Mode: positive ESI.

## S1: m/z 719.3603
140.0340(0.026)
147.0445(0.020) = C9H7O2+
175.0394(0.019) = C10H7O3+
207.0650(0.026) = C11H11O4+
298.1409(0.035) = C15H22O6+•
353.0841(0.021) = C14H18NaO9+
368.1069(0.025) = C15H21NaO9+•
369.1155(0.016) = C15H22NaO9+
381.1156(0.035) = C16H22NaO9+
405.1906(0.018)
449.1784(0.014) = C21H30NaO9+
521.2883(0.015) = C30H42NaO6+
539.2964(0.058) = C30H44NaO7+
540.2961(0.018)
555.2642(0.018)
557.3051(0.032)
683.3376(0.036)
701.3484(0.197) = C36H54NaO12+ (H2O lost)
702.3554(0.060) = C36H55NaO12+•
703.3552(0.020)
716.3499(0.013)
719.3607(1.000) = C36H56NaO13+ precursor
Assignment: Ion formula probably C36H56NaO13+. This scan alone may not settle the call. Elutes at 3.5 min.

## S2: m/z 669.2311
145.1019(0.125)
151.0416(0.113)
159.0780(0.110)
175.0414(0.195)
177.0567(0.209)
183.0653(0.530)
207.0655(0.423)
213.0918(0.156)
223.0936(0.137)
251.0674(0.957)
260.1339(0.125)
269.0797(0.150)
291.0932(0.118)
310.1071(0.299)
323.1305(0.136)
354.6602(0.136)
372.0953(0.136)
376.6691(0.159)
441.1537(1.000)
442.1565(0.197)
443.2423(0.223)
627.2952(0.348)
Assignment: Fragments with one fitting formula: 145.1019 C11H13+. Elutes at 3.5 min.

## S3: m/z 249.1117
85.0279(0.016)
131.0486(0.287) = C9H7O+
159.0461(0.041)
161.0579(0.044)
171.0845(0.010)
176.0441(0.012)
189.0544(1.000) = C11H9O3+ (C3H8O lost)
190.0584(0.203)
191.0624(0.014)
195.0652(0.012)
231.1029(0.280)
232.1066(0.028)
234.1576(0.013)
249.1154(0.155)
Assignment: Ion C14H17O4+, likely [M+H]+ of C14H16O4; structure open. This scan alone may not settle the call. Elutes at 3.6 min.

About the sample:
Species: Citrus sinensis
Acquired on: maXis 4G
Preparation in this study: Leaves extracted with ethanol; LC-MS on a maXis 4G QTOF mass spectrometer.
Method: maXis 4G LC-MS
Material: leaf
Extract: ethanol
Title: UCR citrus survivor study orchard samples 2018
